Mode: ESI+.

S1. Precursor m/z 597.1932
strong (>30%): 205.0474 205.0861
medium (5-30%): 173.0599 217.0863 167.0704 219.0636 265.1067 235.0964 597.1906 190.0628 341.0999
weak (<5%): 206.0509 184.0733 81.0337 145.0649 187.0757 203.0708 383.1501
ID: Tentative formulas, best first: C29H34NaO12+ (96% of fragment height). Retention 191 s.

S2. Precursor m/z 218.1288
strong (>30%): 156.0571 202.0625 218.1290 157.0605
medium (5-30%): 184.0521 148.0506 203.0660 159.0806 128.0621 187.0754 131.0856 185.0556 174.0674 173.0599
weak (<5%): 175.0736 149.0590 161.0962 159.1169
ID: Ion formula probably C12H16N3O+. Retention 190 s.
Assigned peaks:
m/z 218.1290 C12H16N3O+ (precursor)
m/z 159.0806 C11H11O+ (loss of CH5N3)
m/z 156.0571 C11H8O+•
m/z 148.0506 C7H6N3O+ (loss of C5H10)
m/z 131.0856 C10H11+ (loss of C2H5N3O)
m/z 128.0621 C10H8+•

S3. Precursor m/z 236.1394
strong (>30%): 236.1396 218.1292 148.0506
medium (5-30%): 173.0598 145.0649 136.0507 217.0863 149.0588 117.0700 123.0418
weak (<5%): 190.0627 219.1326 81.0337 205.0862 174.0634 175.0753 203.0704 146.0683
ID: [M+H]+ of C12H17N3O2; probably 3,N4-Hydroxy-epoxyoctenal-cytosine, CCCCCC(O)c1cnc2cc[nH]c(=O)n12 or a near isomer. Retention 190 s.
Possible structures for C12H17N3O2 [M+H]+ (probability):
3,N4-Hydroxy-epoxyoctenal-cytosine, CCCCCC(O)c1cnc2cc[nH]c(=O)n12, p=33%
CCC(O)CCCc1c[nH]c2c(=O)[nH]cnc12, p=6%
CCC(CO)CCc1c[nH]c2c(=O)[nH]cnc12, p=5%
something else, p=56%
Assigned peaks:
m/z 236.1396 C12H18N3O2+ (precursor)
m/z 218.1292 C12H16N3O+ (loss of H2O)
m/z 148.0506 C7H6N3O+ (loss of C5H12O)
m/z 145.0649 C10H9O+ (loss of C2H9N3O)
m/z 136.0507 C6H6N3O+
m/z 117.0700 C9H9+

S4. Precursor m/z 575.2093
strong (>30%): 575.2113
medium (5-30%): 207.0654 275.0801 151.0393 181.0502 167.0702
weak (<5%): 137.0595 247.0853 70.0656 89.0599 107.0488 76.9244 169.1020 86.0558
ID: Fragments with one fitting formula: 169.1020 C13H13+, 89.0599 C4H9O2+, 70.0656 C4H8N+. Retention 177 s.

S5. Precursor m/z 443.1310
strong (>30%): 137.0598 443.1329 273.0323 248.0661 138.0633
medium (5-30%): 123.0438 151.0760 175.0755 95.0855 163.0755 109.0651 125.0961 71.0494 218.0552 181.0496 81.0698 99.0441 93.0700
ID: Ion formula probably C21H24NaO9+. Possibly formed in the source. Retention 196 s.
Assigned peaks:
m/z 443.1329 C21H24NaO9+ (precursor)
m/z 248.0661 C11H13NaO5+•
m/z 218.0552 C10H11NaO4+•
m/z 181.0496 C9H9O4+
m/z 175.0755 C11H11O2+
m/z 163.0755 C10H11O2+
m/z 151.0760 C9H11O2+
m/z 137.0598 C8H9O2+
m/z 123.0438 C7H7O2+
m/z 109.0651 C7H9O+
m/z 99.0441 C5H7O2+
m/z 95.0855 C7H11+
m/z 93.0700 C7H9+
m/z 81.0698 C6H9+
m/z 71.0494 C4H7O+

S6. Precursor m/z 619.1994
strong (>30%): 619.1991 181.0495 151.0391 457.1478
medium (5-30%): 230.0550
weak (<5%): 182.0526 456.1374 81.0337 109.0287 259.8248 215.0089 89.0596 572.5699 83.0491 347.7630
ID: Ion formula probably C28H36NaO14+. Retention 178 s.
Possible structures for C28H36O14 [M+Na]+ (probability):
COc1cc(C(=O)C2COC(c3cc(OC)c(OC4OC(CO)C(O)C(O)C4O)c(OC)c3)C2CO)cc(OC)c1O, p=14%
something else, p=86%
Assigned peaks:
m/z 619.1991 C28H36NaO14+ (precursor)
m/z 457.1478 C22H26NaO9+
m/z 230.0550 C11H11NaO4+•
m/z 181.0495 C9H9O4+
m/z 151.0391 C8H7O3+
m/z 109.0287 C6H5O2+
m/z 89.0596 C4H9O2+
m/z 81.0337 C5H5O+

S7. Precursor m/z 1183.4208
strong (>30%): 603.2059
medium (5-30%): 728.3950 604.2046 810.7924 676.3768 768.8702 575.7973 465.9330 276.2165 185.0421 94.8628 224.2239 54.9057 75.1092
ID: Ion formula probably C56H72NaO26+. Some main peaks are unassigned, so the spectrum may be mixed. Retention 192 s.

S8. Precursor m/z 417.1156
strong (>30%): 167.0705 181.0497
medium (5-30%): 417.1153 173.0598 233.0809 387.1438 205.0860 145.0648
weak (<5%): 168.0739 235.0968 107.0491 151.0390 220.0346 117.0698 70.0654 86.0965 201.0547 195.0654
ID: Likely formula C19H22O9 ([M+Na]+, ion C19H22NaO9+). Retention 177 s.
Possible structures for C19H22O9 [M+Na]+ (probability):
COc1cc(C(O)C(CO)Oc2c(OC)cc(C(=O)O)cc2OC)ccc1O, p=34%
something else, p=66%
Assigned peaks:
m/z 417.1153 C19H22NaO9+ (precursor)
m/z 233.0809 C13H13O4+
m/z 205.0860 C12H13O3+
m/z 181.0497 C9H9O4+
m/z 173.0598 C11H9O2+
m/z 167.0705 C9H11O3+
m/z 145.0648 C10H9O+

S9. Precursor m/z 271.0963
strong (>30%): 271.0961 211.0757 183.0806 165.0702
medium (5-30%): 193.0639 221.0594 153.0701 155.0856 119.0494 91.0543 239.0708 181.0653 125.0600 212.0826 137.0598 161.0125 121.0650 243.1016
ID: [M+H]+ of C16H14O4; a weak lead is COc1cc(C=Cc2ccc(O)c(C=O)c2)ccc1O or something close to it. Retention 189 s.
Possible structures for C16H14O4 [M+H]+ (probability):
COc1cc(C=Cc2ccc(O)c(C=O)c2)ccc1O, p=12%
COc1cc(C=Cc2ccc(O)cc2)cc(C=O)c1O (in silico), p=5%
something else, p=83%
Assigned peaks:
m/z 271.0961 C16H15O4+ (precursor)
m/z 243.1016 C15H15O3+ (loss of CO)
m/z 239.0708 C15H11O3+ (loss of CH4O)
m/z 221.0594 C15H9O2+ (loss of CH6O2)
m/z 212.0826 C14H12O2+•
m/z 211.0757 C14H11O2+ (loss of C2H4O2)
m/z 183.0806 C13H11O+ (loss of C3H4O3)
m/z 181.0653 C13H9O+ (loss of C3H6O3)
m/z 165.0702 C13H9+
m/z 155.0856 C12H11+
m/z 153.0701 C12H9+
m/z 137.0598 C8H9O2+
m/z 125.0600 C7H9O2+
m/z 121.0650 C8H9O+
m/z 119.0494 C8H7O+
m/z 91.0543 C7H7+

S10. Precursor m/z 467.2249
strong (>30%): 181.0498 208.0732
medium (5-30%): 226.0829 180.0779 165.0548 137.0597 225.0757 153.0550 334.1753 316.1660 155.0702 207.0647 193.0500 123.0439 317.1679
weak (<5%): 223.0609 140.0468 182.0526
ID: Tentative formulas, best first: C22H36NaO9+ (92% of fragment height). Fragments with one fitting formula: 155.0702 C8H11O3+, 153.0550 C8H9O3+, 123.0439 C7H7O2+. Retention 175 s.

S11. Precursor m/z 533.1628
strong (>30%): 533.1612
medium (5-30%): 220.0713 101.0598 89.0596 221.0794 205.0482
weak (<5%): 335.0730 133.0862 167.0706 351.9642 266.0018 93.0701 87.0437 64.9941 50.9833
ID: Ion formula probably C24H30NaO12+. Retention 180 s.
Assigned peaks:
m/z 533.1612 C24H30NaO12+ (precursor)
m/z 335.0730 C14H16NaO8+
m/z 221.0794 C10H14NaO4+
m/z 220.0713 C10H13NaO4+•
m/z 205.0482 C9H10NaO4+
m/z 167.0706 C9H11O3+
m/z 133.0862 C6H13O3+
m/z 101.0598 C5H9O2+
m/z 93.0701 C7H9+
m/z 89.0596 C4H9O2+
m/z 87.0437 C4H7O2+
m/z 50.9833 CNaO+

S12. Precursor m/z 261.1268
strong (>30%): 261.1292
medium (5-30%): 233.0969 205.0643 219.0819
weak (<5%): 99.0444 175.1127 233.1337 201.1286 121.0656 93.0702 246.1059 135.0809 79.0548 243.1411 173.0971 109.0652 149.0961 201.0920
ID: Precursor loses C2H4 to 233.0969, C4H8 to 205.0643. Fragments with one fitting formula: 135.0809 C9H11O+, 109.0652 C7H9O+, 99.0444 C5H7O2+, 93.0702 C7H9+, 79.0548 C6H7+. Retention 175 s.

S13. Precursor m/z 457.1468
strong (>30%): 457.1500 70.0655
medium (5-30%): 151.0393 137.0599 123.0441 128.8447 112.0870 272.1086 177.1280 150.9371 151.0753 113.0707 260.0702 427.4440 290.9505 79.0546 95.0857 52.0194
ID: Tentative formulas, best first: C20H21N6O7+ (74% of fragment height). Fragments with one fitting formula: 123.0441 C7H7O2+, 113.0707 C5H9N2O+, 112.0870 C5H10N3+, 95.0857 C7H11+, 79.0546 C6H7+, 70.0655 C4H8N+. Retention 187 s.

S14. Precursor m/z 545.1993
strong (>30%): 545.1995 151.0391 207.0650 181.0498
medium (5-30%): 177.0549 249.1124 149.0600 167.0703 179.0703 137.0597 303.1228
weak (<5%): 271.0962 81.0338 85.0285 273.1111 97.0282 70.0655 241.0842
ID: Likely formula C26H34O11 ([M+Na]+, ion C26H34NaO11+). Retention 178 s.
Possible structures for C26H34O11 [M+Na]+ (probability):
Isolariciresinol 9'-O-glucoside, COc1cc(C2c3cc(O)c(OC)cc3CC(CO)C2COC2OC(CO)C(O)C(O)C2O)ccc1O, p=27%
something else, p=73%
Assigned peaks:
m/z 545.1995 C26H34NaO11+ (precursor)
m/z 303.1228 C17H19O5+
m/z 271.0962 C16H15O4+
m/z 249.1124 C14H17O4+
m/z 241.0842 C13H14NaO3+
m/z 207.0650 C11H11O4+
m/z 181.0498 C9H9O4+
m/z 179.0703 C10H11O3+
m/z 177.0549 C10H9O3+
m/z 167.0703 C9H11O3+
m/z 151.0391 C8H7O3+
m/z 149.0600 C9H9O2+
m/z 137.0597 C8H9O2+
m/z 97.0282 C5H5O2+
m/z 85.0285 C4H5O2+
m/z 81.0338 C5H5O+

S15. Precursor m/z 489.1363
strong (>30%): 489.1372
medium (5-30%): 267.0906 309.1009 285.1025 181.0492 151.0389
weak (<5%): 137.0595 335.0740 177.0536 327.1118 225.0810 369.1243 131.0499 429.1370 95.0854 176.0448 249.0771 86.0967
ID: Fragments with one fitting formula: 95.0854 C7H11+, 86.0967 C5H12N+. Retention 179 s.

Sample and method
Instrument: Q Exactive
Method: C18 RP-UHPLC Q Exactive positive
Run type: blank
Study: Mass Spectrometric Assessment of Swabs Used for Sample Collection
